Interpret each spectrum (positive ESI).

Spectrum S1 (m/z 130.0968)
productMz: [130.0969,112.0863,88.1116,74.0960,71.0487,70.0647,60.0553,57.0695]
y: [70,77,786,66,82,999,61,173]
label: ["C5H12N3O+ precursor","C5H10N3+ (loss of H2O)",null,"C4H12N+ (loss of CN2O)","C4H7O+ (loss of CH5N3)","C4H8N+ (loss of CH4N2O)",null,"C4H9+ (loss of CH3N3O)"]
Result: C5H12N3O+; most likely C5H11N3O as [M+H]+. No structure assigned. (p = 0.84) The spectrum may be mixed. RT 6.4 min. Collision energy 35.
Candidates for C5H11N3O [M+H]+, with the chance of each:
- 4-guanidinobutanal, N=C(N)NCCCC=O: 0.30
- 2-hydroxypyrrolidine-1-carboximidamide, N=C(N)N1CCCC1O: 0.15
- not listed: 0.55

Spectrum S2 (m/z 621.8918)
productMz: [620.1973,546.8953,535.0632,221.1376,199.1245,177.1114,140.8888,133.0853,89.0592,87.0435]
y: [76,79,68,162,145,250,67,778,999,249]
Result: No formula scored well. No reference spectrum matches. The spectrum may be mixed. RT 6.4 min. Collision energy 35.

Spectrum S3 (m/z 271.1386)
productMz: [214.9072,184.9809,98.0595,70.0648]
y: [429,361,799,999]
label: [null,null,"C5H8NO+","C4H8N+"]
Result: Best ion formula, uncertain: C11H19N4O4+. This scan alone may not settle the call. (p = 0.87). RT 6.4 min. Collision energy 35.
Candidates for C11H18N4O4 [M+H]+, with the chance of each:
- CC(NC(=O)CNC(=O)C1CCCN1C=O)C(N)=O (in silico): 0.10
- NC(=O)CCC(NC(=O)C1CCCN1C=O)C(N)=O (in silico): 0.03
- not listed: 0.87

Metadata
Species: Homo sapiens
Acquired on: Obitrap ID-X Tribrid
Time: 2-10 days (fresh, pre-placement)
Method: HILIC, positive ESI, metabolomics
Clinical group: deceased body donor
Decomposition stage: Fresh
Material: tibial bone
Title: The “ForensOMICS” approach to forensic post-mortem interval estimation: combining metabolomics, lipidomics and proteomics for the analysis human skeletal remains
